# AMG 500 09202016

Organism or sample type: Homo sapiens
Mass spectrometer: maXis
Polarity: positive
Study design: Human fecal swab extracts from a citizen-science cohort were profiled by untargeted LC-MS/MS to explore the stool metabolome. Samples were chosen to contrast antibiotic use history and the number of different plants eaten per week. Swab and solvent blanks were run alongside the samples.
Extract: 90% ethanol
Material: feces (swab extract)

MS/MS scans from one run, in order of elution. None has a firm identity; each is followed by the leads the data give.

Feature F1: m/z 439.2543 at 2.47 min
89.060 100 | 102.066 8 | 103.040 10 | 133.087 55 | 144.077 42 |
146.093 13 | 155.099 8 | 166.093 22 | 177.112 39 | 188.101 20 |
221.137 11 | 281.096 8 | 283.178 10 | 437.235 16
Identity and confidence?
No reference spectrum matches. Formula: undetermined. Fragments with one fitting formula: 103.040 C4H7O3+, 89.060 C4H9O2+.

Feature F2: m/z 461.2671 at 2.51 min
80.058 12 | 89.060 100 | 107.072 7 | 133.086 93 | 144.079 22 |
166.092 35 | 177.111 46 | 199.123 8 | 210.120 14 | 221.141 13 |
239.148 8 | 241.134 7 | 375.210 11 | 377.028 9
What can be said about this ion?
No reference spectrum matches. Formula: undetermined. Fragments with one fitting formula: 107.072 C4H11O3+, 89.060 C4H9O2+.

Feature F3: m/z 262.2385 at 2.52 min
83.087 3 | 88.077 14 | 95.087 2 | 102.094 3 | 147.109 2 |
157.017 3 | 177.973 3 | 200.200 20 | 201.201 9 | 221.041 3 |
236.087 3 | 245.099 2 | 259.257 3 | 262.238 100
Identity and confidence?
Tentative composition C14H32NO3+.

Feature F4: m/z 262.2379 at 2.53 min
84.081 1 [C5H10N+] | 85.086 2 | 88.078 2 | 90.078 1 | 116.069 1 |
125.094 1 | 147.058 1 | 150.113 1 [C6H16NO3+] | 185.113 1 | 200.202 13 [C12H26NO+ (loss of C2H6O2)] |
201.198 2 | 244.232 1 | 246.126 1 | 262.239 100 [C14H32NO3+ (precursor)]
What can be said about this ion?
Likely formula C14H31NO3 ([M+H]+, ion C14H32NO3+). Confidence 0.83.
Structure candidates for C14H31NO3 [M+H]+, most likely first: 2-[2-(2-hydroxyethoxy)ethyl-octylamino]ethanol, CCCCCCCCN(CCO)CCOCCO 14% | other 86%

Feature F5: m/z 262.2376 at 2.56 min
88.076 3 [C4H10NO+] | 102.093 1 | 132.103 1 [C6H14NO2+] | 156.176 1 | 182.194 1 |
200.076 1 | 200.201 11 [C12H26NO+ (loss of C2H6O2)] | 201.208 1 | 244.227 1 [C14H30NO2+ (loss of H2O)] | 260.169 1 |
262.238 100 [C14H32NO3+ (precursor)]
Which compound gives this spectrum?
Tentatively 2-[2-(2-hydroxyethoxy)ethyl-octylamino]ethanol, CCCCCCCCN(CCO)CCOCCO (C14H31NO3, [M+H]+). Class: Organonitrogen compounds. Confidence 0.69.
Structure candidates for C14H31NO3 [M+H]+, most likely first: 2-[2-(2-hydroxyethoxy)ethyl-octylamino]ethanol, CCCCCCCCN(CCO)CCOCCO 69% | other 31%

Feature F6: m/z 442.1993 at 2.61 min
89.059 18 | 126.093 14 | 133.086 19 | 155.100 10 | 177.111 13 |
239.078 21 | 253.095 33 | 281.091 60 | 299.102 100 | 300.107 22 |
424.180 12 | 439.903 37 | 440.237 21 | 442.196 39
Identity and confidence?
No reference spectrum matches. Formula: undetermined. Fragments with one fitting formula: 126.093 C7H12NO+, 89.059 C4H9O2+.

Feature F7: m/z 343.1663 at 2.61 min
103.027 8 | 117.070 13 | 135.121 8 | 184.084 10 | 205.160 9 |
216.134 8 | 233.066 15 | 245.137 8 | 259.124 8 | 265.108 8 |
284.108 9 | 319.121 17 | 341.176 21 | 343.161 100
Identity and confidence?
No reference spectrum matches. Formula: undetermined. Fragments with one fitting formula: 117.070 C9H9+.

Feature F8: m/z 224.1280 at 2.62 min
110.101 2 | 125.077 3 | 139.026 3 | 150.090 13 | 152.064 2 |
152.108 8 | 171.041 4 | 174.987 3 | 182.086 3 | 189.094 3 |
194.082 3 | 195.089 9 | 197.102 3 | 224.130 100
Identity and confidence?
Tentative composition C12H18NO3+.

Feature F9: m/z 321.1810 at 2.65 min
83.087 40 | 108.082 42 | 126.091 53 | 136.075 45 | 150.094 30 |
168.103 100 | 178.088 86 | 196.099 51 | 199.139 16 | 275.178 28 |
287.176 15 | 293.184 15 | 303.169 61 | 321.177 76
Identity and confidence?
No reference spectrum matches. Formula: undetermined. Neutral losses: CH2O2 to 275.178. Fragments with one fitting formula: 108.082 C7H10N+.

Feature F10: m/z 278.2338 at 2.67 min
85.028 2 [C4H5O2+] | 85.062 2 | 88.075 9 [C4H10NO+] | 109.107 2 | 132.105 2 |
158.155 3 [C9H20NO+] | 186.185 15 [C11H24NO+ (loss of C3H8O3)] | 187.184 2 | 203.115 2 | 203.138 4 |
213.923 2 | 230.211 14 [C13H28NO2+ (loss of CH4O2)] | 269.180 3 | 278.234 100 [C14H32NO4+ (precursor)]
What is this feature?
Composition C14H32NO4+; not identified further. This scan alone may not settle the call. Confidence 0.92.
Structure candidates for C14H31NO4 [M+H]+, most likely first: 3-[2,3-dihydroxypropyl(octyl)amino]propane-1,2-diol, CCCCCCCCN(CC(O)CO)CC(O)CO 18% | CCCCCCCC[N+]([O-])(CCO)CCOCCO (in silico) 12% | other 70%

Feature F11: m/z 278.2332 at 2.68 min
86.062 2 | 88.076 9 [C4H10NO+] | 89.059 2 | 89.079 2 | 132.101 4 |
162.113 5 [C7H16NO3+] | 166.110 2 | 186.185 23 [C11H24NO+ (loss of C3H8O3)] | 187.186 2 | 198.188 2 |
216.198 3 [C12H26NO2+ (loss of C2H6O2)] | 230.215 10 | 231.929 2 | 278.233 100 [C14H32NO4+ (precursor)]
Best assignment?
Tentative composition C14H32NO4+. Confidence 0.57.

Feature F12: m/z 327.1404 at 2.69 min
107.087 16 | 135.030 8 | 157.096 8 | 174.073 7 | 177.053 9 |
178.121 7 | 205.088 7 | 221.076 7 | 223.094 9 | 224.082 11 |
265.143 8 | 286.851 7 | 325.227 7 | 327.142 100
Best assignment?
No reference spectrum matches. Formula: undetermined.

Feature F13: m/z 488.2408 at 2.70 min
89.061 20 | 133.088 17 | 177.113 12 | 198.080 9 | 211.122 7 [C14H15N2+] |
266.118 8 [C17H16NO2+] | 285.116 9 | 327.131 7 | 345.146 100 [C18H21N2O5+] | 346.140 34 [C17H20N3O5+] |
347.154 7 | 349.138 8 [C17H21N2O6+] | 486.243 7 | 488.238 30 [C25H34N3O7+ (precursor)]
Which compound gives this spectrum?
Tentative composition C25H34N3O7+. This scan alone may not settle the call. Confidence 0.85.

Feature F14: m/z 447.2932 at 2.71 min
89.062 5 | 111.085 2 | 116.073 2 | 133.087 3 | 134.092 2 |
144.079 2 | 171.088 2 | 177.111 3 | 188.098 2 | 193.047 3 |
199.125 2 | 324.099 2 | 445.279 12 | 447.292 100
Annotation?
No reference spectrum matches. Formula: undetermined. Fragments with one fitting formula: 171.088 C6H11N4O2+.

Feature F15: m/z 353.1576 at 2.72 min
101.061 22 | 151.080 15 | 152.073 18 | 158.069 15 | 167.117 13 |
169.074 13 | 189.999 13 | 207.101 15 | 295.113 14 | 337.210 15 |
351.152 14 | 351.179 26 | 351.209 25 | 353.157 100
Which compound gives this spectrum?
Tentative composition C16H26NaO7+. This scan alone may not settle the call. Some main peaks are unassigned, so the spectrum may be mixed.

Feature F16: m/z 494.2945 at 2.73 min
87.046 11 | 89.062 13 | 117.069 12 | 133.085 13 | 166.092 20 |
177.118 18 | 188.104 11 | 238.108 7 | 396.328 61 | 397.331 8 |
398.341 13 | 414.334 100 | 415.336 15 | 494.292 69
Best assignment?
Tentative composition C27H44NO5S+. This scan alone may not settle the call.

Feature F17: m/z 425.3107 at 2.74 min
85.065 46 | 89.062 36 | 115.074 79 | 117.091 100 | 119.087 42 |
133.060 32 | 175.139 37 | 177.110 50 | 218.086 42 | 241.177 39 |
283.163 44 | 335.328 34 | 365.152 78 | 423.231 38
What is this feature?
Tentatively PPG (7), CC(O)COC(C)COC(C)COC(C)COC(C)COC(C)COC(C)CO (C21H44O8, [M+H]+).

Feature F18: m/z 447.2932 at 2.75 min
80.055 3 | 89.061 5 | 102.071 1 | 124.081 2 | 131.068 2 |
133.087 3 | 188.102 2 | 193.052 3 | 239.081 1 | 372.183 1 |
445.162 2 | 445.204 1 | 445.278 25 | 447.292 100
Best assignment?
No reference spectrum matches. Formula: undetermined. Fragments with one fitting formula: 133.087 C6H13O3+, 89.061 C4H9O2+.

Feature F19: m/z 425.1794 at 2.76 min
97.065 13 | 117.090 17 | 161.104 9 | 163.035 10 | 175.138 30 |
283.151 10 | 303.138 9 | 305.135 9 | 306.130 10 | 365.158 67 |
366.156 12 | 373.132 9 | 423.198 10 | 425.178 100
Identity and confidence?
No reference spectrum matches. Formula: undetermined. Neutral losses: C2H4O2 to 365.158.

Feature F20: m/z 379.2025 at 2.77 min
110.097 10 [C7H12N+] | 126.093 2 | 128.108 6 [C7H14NO+] | 130.066 13 [C9H8N+] | 154.084 3 |
156.044 2 [C10H6NO+] | 161.097 3 [C11H13O+] | 177.070 2 [C14H9+] | 178.077 3 [C14H10+•] | 179.081 3 [C9H11N2O2+] |
206.095 3 [C12H14O3+•] | 306.018 2 | 337.204 3 [C22H27NO2+•] | 379.203 100 [C23H27N2O3+ (precursor)]
What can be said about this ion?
Likely formula C23H26N2O3 ([M+H]+, ion C23H27N2O3+). This scan alone may not settle the call. Confidence 0.75.
Structure candidates for C23H26N2O3 [M+H]+, most likely first: 4R-Hydroxy solifenacin, O=C(OC1CN2CCC1CC2)N1CC(O)c2ccccc2C1c1ccccc1 9% | O=C(OC1CN2CCC1CC2)N1CCc2ccccc2C1c1cccc(O)c1 (in silico) 3% | other 88%

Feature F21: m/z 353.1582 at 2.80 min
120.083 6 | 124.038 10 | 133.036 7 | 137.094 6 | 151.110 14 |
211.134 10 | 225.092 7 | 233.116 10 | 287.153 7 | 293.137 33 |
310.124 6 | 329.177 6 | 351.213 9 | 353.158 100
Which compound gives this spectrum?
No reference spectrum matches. Formula: undetermined. Neutral losses: C2H4O2 to 293.137.

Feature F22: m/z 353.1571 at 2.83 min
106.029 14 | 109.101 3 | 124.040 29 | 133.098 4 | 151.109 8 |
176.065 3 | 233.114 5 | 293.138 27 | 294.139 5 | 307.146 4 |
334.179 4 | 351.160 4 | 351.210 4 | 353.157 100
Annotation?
Tentative composition C16H26NaO7+. This scan alone may not settle the call.

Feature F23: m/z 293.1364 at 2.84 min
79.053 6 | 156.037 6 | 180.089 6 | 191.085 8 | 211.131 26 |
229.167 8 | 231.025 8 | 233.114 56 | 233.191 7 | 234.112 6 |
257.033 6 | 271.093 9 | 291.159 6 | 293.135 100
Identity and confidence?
Tentative composition C14H22NaO5+. This scan alone may not settle the call.

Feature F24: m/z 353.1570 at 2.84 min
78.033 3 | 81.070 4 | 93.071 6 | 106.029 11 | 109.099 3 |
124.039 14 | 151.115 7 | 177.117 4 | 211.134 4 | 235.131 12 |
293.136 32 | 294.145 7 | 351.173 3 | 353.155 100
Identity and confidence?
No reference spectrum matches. Formula: undetermined. Neutral losses: C2H4O2 to 293.136. Fragments with one fitting formula: 81.070 C6H9+, 78.033 C5H4N+.

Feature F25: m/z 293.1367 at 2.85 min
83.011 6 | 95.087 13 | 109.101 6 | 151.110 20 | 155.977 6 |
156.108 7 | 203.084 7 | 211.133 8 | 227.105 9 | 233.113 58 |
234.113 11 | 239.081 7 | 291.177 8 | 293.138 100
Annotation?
Tentative composition C14H22NaO5+. This scan alone may not settle the call.

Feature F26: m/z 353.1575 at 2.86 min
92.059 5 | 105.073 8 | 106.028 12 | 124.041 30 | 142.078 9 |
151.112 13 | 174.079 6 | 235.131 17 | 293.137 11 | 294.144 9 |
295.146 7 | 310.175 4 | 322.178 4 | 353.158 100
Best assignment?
Tentative composition C16H26NaO7+.

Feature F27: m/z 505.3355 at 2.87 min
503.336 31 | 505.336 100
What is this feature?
Tentative composition C24H50NaO9+. This ion alone may not settle the call.

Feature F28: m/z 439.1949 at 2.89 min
91.059 5 | 130.066 14 | 157.104 3 | 198.094 3 | 235.134 10 [C14H19O3+] |
296.172 3 | 317.140 4 [C18H21O5+] | 377.158 22 | 378.157 4 | 379.171 27 [C18H28NaO7+ (loss of C2H4O2)] |
380.184 7 | 437.181 30 | 437.237 5 | 439.197 100 [C20H32NaO9+ (precursor)]
What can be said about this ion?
Tentative composition C20H32NaO9+. This scan alone may not settle the call. Confidence 0.76.

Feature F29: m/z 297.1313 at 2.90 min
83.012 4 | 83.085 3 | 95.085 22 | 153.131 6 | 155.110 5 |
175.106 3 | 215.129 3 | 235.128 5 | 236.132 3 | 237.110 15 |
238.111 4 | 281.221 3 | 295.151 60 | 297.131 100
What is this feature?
Composition C13H22NaO6+; not identified further. This scan alone may not settle the call.
